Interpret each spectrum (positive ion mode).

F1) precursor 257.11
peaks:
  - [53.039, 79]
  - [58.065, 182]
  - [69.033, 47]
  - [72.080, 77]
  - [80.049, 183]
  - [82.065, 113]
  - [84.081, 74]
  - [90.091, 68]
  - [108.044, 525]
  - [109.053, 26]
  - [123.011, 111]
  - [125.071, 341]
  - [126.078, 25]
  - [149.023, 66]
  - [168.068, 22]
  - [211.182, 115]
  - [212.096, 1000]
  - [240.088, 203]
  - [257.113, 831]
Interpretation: By mass alone: 90.091 C4H12NO+, 84.081 C5H10N+, 82.065 C5H8N+, 80.049 C5H6N+, 72.080 C4H10N+, 58.065 C3H8N+, 53.039 C4H5+. RT = 8.6 min

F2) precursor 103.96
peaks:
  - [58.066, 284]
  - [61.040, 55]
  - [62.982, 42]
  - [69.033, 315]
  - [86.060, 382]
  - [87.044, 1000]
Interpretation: Unassigned. RT = 8.6 min

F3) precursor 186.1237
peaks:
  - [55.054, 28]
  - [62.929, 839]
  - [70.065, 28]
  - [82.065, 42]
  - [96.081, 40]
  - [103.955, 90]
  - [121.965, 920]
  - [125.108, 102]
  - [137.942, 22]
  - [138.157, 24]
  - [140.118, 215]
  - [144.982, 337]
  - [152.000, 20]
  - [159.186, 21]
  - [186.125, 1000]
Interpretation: By mass alone: 140.118 C7H14N3+, 125.108 C7H13N2+. RT = 8.6 min

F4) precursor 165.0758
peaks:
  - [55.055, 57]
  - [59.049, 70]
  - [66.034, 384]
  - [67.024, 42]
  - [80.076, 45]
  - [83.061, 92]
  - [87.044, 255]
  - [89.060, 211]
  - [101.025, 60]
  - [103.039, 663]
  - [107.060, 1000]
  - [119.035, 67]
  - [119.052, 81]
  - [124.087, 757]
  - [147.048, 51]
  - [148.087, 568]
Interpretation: By mass alone: 119.035 C5H3N4+, 107.060 C6H7N2+, 103.039 C4H7O3+, 89.060 C4H9O2+, 87.044 C4H7O2+, 83.061 C4H7N2+, 66.034 C4H4N+, 59.049 C3H7O+, 55.055 C4H7+. Possible markers: 89.060 (polyethylene glycol unit). RT = 8.6 min

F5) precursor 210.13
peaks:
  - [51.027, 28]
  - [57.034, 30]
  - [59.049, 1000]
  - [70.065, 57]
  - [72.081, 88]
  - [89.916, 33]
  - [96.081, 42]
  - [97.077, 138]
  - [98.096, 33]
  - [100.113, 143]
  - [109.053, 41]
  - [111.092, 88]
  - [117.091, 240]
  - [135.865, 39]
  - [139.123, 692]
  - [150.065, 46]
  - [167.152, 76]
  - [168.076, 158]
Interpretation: By mass alone: 100.113 C6H14N+, 72.081 C4H10N+, 70.065 C4H8N+. RT = 8.6 min

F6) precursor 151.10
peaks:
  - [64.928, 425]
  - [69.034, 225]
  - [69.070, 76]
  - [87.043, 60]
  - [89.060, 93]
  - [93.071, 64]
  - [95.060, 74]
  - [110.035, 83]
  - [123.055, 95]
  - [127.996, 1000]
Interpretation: Unassigned. RT = 8.6 min

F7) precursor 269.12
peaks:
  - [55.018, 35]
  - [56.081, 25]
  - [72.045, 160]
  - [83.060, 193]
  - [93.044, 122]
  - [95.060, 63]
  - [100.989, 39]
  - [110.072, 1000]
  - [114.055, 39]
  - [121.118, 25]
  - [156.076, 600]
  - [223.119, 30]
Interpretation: By mass alone: 110.072 C5H8N3+, 95.060 C5H7N2+, 83.060 C4H7N2+. Possible markers: 110.072 (histidine immonium). RT = 8.6 min

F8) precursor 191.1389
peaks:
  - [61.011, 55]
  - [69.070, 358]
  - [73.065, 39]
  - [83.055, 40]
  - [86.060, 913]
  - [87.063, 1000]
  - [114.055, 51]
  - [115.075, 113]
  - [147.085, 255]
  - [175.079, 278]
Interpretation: By mass alone: 115.075 C6H11O2+, 86.060 C4H8NO+, 69.070 C5H9+. RT = 8.6 min

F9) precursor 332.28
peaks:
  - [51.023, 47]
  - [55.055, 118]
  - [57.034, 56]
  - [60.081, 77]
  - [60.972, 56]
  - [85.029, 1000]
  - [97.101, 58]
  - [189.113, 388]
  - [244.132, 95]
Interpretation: By mass alone: 97.101 C7H13+, 85.029 C4H5O2+, 60.081 C3H10N+, 57.034 C3H5O+, 55.055 C4H7+. Possible markers: 85.029 (the acylcarnitine marker). RT = 8.6 min

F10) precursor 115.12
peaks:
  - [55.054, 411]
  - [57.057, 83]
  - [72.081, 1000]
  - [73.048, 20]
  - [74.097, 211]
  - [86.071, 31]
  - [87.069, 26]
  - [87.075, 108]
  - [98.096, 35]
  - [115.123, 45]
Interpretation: Not annotated. RT = 8.6 min

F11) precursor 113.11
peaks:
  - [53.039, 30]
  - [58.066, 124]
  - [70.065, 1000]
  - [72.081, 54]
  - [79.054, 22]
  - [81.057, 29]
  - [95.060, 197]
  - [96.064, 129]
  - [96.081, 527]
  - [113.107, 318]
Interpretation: Unassigned. RT = 8.6 min

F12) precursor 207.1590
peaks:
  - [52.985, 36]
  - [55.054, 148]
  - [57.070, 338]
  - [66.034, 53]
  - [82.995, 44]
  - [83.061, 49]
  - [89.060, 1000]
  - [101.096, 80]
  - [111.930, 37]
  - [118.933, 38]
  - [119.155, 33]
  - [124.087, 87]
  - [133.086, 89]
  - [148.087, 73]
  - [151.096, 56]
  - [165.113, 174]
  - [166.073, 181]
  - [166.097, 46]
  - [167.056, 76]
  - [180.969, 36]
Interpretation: By mass alone: 148.087 C8H10N3+, 133.086 C6H13O3+, 124.087 C6H10N3+, 101.096 C6H13O+, 89.060 C4H9O2+, 66.034 C4H4N+, 57.070 C4H9+. Possible markers: 89.060 (polyethylene glycol unit). RT = 8.6 min

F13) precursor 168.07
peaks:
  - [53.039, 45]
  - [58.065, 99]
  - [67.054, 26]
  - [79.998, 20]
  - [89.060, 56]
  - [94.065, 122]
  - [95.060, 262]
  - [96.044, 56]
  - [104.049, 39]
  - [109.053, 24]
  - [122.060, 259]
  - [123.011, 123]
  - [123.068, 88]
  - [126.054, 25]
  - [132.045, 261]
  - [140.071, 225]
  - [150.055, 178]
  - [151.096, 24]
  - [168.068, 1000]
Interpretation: By mass alone: 95.060 C5H7N2+, 94.065 C6H8N+, 89.060 C4H9O2+, 58.065 C3H8N+. Possible markers: 89.060 (polyethylene glycol unit). RT = 8.6 min

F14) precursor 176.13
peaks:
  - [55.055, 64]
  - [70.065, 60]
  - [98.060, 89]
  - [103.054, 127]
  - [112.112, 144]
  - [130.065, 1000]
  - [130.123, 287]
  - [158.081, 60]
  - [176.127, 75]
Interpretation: By mass alone: 130.123 C7H16NO+, 112.112 C7H14N+, 103.054 C8H7+, 55.055 C4H7+. RT = 8.7 min

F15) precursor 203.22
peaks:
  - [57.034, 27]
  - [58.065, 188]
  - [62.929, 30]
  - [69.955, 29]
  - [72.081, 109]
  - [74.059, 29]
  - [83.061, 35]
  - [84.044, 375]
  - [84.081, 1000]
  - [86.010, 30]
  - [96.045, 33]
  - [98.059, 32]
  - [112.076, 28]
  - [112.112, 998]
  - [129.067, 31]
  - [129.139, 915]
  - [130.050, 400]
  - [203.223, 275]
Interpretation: Not annotated. RT = 8.7 min

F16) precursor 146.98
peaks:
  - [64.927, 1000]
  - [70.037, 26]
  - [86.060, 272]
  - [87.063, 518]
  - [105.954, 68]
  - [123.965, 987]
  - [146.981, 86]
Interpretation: Reads as inorganic or metal-containing ion. Estimated probability 0.80. RT = 8.7 min

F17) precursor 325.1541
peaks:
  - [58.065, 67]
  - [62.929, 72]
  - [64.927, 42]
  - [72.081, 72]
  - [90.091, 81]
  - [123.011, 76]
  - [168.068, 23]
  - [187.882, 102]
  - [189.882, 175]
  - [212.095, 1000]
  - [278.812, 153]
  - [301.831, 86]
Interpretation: By mass alone: 90.091 C4H12NO+, 72.081 C4H10N+, 58.065 C3H8N+. RT = 8.7 min

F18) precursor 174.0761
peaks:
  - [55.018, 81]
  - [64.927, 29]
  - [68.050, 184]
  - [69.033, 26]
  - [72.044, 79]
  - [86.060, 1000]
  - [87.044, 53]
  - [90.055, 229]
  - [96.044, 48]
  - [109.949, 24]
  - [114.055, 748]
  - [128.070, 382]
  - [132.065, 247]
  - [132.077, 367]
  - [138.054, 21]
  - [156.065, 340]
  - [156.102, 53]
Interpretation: By mass alone: 132.065 C5H10NO3+, 114.055 C5H8NO2+, 90.055 C3H8NO2+, 87.044 C4H7O2+, 86.060 C4H8NO+, 72.044 C3H6NO+, 68.050 C4H6N+, 55.018 C3H3O+. RT = 8.7 min

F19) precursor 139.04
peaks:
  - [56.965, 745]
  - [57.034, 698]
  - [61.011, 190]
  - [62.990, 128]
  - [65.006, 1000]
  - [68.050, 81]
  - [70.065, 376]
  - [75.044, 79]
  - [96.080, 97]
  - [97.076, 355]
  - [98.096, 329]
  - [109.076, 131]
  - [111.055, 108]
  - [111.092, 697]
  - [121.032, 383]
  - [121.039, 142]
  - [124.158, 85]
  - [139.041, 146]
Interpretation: By mass alone: 75.044 C3H7O2+, 57.034 C3H5O+. RT = 8.7 min

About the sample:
Sample origin: Homo sapiens
MS platform: Q Exactive
Preparation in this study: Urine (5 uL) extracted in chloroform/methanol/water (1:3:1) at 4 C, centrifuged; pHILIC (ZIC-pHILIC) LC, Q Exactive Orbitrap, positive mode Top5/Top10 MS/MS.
Run details: method: pHILIC, Q Exactive, positive mode MS/MS; smoking: NonSmoker; extract: chloroform/methanol/water (1:3:1); material: urine; clinical group: resistant hypertension patients
Dataset: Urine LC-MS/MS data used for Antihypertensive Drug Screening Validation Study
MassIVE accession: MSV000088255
